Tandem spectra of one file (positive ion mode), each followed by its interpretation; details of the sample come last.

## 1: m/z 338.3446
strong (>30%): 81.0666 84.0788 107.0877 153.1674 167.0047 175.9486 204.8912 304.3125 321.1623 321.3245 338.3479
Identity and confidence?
Ion formula probably C22H44NO+. A better scan would help confirm this. It comes off at 455 s.

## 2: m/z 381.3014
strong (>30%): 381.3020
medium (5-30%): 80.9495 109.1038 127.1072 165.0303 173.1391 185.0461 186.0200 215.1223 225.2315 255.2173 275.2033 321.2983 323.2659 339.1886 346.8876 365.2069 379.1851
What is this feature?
Ion formula probably C23H41O4+. A better scan would help confirm this. It comes off at 459 s.

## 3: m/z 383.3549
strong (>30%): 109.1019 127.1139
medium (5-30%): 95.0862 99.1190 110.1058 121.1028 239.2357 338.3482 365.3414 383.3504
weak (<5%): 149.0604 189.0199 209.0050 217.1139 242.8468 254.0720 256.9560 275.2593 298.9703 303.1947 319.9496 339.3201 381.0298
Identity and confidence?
Ion formula probably C24H47O3+. A better scan would help confirm this. It comes off at 461 s.
Fragment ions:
  95.0862 C7H11+
  109.1019 C8H13+
  239.2357 C16H31O+
  365.3414 C24H45O2+ (H2O lost)
  383.3504 C24H47O3+ (precursor)

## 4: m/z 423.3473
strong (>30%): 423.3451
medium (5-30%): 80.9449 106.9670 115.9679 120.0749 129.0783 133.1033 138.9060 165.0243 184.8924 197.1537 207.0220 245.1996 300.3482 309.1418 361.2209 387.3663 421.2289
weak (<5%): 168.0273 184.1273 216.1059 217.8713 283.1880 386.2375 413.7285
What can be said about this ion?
Ion formula probably C24H48NaO4+. Another ion of the same compound would help confirm this. It comes off at 461 s.

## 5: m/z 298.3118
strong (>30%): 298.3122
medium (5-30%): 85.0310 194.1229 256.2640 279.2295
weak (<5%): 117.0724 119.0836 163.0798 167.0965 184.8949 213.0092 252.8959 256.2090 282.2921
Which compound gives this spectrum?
Ion formula probably C19H40NO+. It comes off at 468 s.

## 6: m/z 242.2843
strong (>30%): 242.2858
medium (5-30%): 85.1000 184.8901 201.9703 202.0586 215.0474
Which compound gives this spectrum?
Composition C16H36N+; not identified further. It comes off at 470 s.

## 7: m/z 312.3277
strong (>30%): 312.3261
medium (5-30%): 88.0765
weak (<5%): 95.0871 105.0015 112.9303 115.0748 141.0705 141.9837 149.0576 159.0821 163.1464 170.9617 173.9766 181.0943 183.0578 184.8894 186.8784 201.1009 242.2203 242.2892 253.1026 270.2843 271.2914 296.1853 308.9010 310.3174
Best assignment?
Ion formula probably C20H42NO+. A better scan would help confirm this. It comes off at 475 s.

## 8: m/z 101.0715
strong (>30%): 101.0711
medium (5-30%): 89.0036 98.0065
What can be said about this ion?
Composition C4H9N2O+; not identified further. A better scan would help confirm this. It comes off at 478 s.

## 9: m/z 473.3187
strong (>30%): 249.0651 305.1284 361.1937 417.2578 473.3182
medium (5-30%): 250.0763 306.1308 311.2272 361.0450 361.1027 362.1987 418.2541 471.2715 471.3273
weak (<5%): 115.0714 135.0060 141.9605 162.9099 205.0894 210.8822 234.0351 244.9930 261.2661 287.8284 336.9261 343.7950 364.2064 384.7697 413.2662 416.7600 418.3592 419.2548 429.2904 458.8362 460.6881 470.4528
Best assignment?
Ion C29H46O3P+, likely [M+H]+ of C29H45O3P; structure open. Likely class: Benzene and substituted derivatives. It comes off at 493 s.
Fragment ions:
  305.1284 C17H22O3P+
  361.1937 C21H30O3P+
  417.2578 C25H38O3P+ (C4H8 lost)
  473.3182 C29H46O3P+ (precursor)
Chance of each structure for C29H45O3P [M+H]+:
  CC(C)(C)c1ccc(OP(C)(=O)Oc2ccc(C(C)(C)C)cc2C(C)(C)C)c(C(C)(C)C)c1 0.25
  bis(2,4-ditert-butylphenyl) methyl phosphite, COP(Oc1ccc(C(C)(C)C)cc1C(C)(C)C)Oc1ccc(C(C)(C)C)cc1C(C)(C)C 0.14
  Cc1cc(C(C)(C)C)c(OP(O)Oc2ccc(C(C)(C)C)cc2C(C)(C)C)c(C(C)(C)C)c1 0.11
  none of these 0.50

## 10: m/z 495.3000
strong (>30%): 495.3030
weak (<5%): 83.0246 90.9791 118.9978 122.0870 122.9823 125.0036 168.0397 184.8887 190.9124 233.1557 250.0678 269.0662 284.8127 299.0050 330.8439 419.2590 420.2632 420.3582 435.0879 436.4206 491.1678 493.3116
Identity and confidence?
Composition C29H45NaO3P+; not identified further. Another ion of the same compound would help confirm this. It comes off at 494 s.

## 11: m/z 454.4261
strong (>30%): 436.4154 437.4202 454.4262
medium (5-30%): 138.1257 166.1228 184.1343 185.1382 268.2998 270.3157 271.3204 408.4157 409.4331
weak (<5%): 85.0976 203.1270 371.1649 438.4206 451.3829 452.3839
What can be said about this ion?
Tentatively 10-(octadecylamino)-10-oxodecanoic acid, CCCCCCCCCCCCCCCCCCNC(=O)CCCCCCCCC(=O)O or a related isomer (C28H55NO3, [M+H]+). It comes off at 494 s.
Fragment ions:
  166.1228 C10H16NO+
  184.1343 C10H18NO2+
  268.2998 C18H38N+
  270.3157 C18H40N+
  436.4154 C28H54NO2+ (H2O lost)
  454.4262 C28H56NO3+ (precursor)
Chance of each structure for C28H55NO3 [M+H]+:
  10-(octadecylamino)-10-oxodecanoic acid, CCCCCCCCCCCCCCCCCCNC(=O)CCCCCCCCC(=O)O 0.66
  none of these 0.34

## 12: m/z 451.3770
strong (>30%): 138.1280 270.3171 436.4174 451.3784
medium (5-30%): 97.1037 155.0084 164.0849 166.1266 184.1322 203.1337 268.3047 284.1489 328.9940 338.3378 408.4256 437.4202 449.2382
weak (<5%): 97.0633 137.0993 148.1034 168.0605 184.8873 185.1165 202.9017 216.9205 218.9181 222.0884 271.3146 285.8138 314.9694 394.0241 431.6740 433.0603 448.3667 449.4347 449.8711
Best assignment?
Composition C26H52NaO4+; not identified further. Another ion of the same compound would help confirm this. Some main peaks are unassigned, so the spectrum may be mixed. It comes off at 495 s.

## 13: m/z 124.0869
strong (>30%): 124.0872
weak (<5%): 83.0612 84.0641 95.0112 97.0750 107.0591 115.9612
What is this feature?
Composition C6H10N3+; not identified further. It comes off at 495 s.

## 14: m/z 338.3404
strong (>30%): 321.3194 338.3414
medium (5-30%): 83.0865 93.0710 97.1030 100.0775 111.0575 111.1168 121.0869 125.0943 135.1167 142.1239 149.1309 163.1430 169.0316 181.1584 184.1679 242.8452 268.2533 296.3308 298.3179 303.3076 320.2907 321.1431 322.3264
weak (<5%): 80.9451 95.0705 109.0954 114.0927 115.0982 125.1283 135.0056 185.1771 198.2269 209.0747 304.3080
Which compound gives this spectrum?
Ion formula probably C22H44NO+. It comes off at 497 s.

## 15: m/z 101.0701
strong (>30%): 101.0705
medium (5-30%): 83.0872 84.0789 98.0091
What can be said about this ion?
Ion formula probably C4H9N2O+. A better scan would help confirm this. It comes off at 507 s.

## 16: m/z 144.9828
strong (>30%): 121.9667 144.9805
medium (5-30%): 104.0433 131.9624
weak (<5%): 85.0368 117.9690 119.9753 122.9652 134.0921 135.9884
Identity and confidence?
Ion formula probably C5H2N2NaS+. A better scan would help confirm this. Some main peaks are unassigned, so the spectrum may be mixed. It comes off at 509 s.

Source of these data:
Organism: Homo sapiens
Mass spectrometer: impact
Method: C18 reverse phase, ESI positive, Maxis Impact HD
Extract: ethanol-water (9:1)
Clinical group: healthy
Time: day 24
Material: feces
Dataset: Malawi Legume Study
Tags: Stool, metabolomics
